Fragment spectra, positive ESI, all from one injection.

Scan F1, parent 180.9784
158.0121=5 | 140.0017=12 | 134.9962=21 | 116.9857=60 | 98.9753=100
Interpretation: Likely inorganic or metal-containing ion. Confidence 0.80. RT = 377 s

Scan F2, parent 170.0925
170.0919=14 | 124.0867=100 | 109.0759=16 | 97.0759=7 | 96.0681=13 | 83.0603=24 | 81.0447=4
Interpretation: [M+H]+ of C7H11N3O2, probably 1-Methyl-L-histidine, Cn1cnc(CC(N)C(=O)O)c1. Likely class: Carboxylic acids and derivatives. Confidence 0.88. RT = 377 s.
Annotated peaks: 81.0447 C4H5N2+ (piece *c1cn(C)cn1); 83.0603 C4H7N2+ (piece *c1cn(C)cn1); 97.0759 C5H9N2+ (piece *Cc1cn(C)cn1); 109.0759 C6H9N2+ loss of CH3NO2; 124.0867 C6H10N3+ loss of CH2O2; 170.0919 C7H12N3O2+ (precursor)
Structure candidates for C7H11N3O2 [M+H]+, most likely first: 1-Methyl-L-histidine, Cn1cnc(CC(N)C(=O)O)c1 0.88; something else 0.12

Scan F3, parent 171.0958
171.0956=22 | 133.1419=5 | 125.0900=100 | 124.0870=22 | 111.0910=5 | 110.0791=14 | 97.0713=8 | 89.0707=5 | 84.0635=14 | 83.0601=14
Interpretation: Ion formula C7H12N3O2+; adduct and structure open. What was isolated is the M+1 isotope of that ion. RT = 378 s

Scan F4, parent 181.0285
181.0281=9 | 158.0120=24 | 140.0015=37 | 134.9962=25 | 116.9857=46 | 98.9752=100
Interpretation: Likely calcium adduct ion: CaC6H9N2O2+. Confidence 0.89. RT = 379 s

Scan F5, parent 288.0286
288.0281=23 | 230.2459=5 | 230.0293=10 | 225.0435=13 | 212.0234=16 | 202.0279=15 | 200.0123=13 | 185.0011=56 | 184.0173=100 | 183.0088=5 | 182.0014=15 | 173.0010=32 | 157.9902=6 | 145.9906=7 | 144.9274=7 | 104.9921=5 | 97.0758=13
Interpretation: Likely iron adduct ion: FeC10H16O6+. Confidence 0.53. RT = 380 s

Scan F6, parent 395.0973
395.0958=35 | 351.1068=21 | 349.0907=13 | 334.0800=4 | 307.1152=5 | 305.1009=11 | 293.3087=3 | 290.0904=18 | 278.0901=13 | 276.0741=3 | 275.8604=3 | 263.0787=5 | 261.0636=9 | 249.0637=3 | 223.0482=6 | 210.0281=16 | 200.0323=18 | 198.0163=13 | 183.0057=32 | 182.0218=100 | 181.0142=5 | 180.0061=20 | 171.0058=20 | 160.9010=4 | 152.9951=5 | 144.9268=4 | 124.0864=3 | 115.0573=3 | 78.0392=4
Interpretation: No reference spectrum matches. Formula: undetermined. Precursor loses CO2 to 351.1068, CH2O2 to 349.0907. RT = 380 s

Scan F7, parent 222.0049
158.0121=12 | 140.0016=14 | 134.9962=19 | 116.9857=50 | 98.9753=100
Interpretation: Likely calcium adduct ion: CaC6H9NO4Na+. Confidence 0.94. RT = 380 s

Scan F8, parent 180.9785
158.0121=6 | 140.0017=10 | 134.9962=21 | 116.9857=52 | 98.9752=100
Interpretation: Likely inorganic or metal-containing ion. Confidence 0.80. RT = 382 s

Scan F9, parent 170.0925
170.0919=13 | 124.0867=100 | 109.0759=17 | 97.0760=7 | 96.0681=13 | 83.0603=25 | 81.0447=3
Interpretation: [M+H]+ of C7H11N3O2, probably 1-Methyl-L-histidine, Cn1cnc(CC(N)C(=O)O)c1. Likely class: Carboxylic acids and derivatives. Confidence 0.88. RT = 383 s.
Annotated peaks: 83.0603 C4H7N2+ (piece *c1cn(C)cn1); 97.0760 C5H9N2+ (piece *Cc1cn(C)cn1); 109.0759 C6H9N2+ loss of CH3NO2; 124.0867 C6H10N3+ loss of CH2O2; 170.0919 C7H12N3O2+ (precursor)
Structure candidates for C7H11N3O2 [M+H]+, most likely first: 1-Methyl-L-histidine, Cn1cnc(CC(N)C(=O)O)c1 0.88; something else 0.12

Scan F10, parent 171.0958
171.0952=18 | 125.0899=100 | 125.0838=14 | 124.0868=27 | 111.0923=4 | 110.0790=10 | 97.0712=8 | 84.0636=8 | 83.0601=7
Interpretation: Ion formula C7H12N3O2+; adduct and structure open. What was isolated is the M+1 isotope of that ion. RT = 384 s

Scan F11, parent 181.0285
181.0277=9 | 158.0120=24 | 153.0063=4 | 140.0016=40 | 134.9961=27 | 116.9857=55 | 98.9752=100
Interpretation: Likely calcium adduct ion: CaC6H9N2O2+. Confidence 0.89. RT = 384 s

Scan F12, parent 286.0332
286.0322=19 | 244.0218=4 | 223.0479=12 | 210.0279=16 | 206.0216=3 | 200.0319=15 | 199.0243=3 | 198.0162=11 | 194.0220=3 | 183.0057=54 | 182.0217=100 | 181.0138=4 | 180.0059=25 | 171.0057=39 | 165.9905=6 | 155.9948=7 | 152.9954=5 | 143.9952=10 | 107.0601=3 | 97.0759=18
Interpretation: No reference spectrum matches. Candidate ion formulas, none certain: C8H17NO4PS2+ (71% of fragment height). Precursor loses C3H2O3 to 200.0319. RT = 385 s

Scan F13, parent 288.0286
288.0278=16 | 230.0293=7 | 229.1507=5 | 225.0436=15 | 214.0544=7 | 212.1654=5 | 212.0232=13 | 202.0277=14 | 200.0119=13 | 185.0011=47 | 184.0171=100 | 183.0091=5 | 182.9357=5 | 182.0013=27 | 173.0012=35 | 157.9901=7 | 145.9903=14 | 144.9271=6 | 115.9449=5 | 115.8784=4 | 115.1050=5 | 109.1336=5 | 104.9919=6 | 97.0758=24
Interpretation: Likely iron adduct ion: FeC10H16O6+. Confidence 0.53. RT = 385 s

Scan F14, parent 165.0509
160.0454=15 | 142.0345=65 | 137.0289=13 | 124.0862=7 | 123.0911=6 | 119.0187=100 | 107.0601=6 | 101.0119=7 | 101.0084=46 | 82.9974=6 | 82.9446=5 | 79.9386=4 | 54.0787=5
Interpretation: Likely magnesium adduct ion: MgC6H9N2O2+. Confidence 0.76. RT = 387 s

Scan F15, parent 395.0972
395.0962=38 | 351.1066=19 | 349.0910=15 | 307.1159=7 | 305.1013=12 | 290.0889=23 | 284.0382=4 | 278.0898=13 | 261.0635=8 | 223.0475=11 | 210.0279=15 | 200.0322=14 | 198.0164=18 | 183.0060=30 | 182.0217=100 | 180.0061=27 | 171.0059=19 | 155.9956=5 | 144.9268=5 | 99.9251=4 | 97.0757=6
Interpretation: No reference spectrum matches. Formula: undetermined. Precursor loses CO2 to 351.1066, CH2O2 to 349.0910. Small ions: 97.0757 C5H9N2+. RT = 387 s

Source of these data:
MS platform: Thermo Fusion
Run details: material: metabolite standards; run type: standard; method: positive ion mode
Project: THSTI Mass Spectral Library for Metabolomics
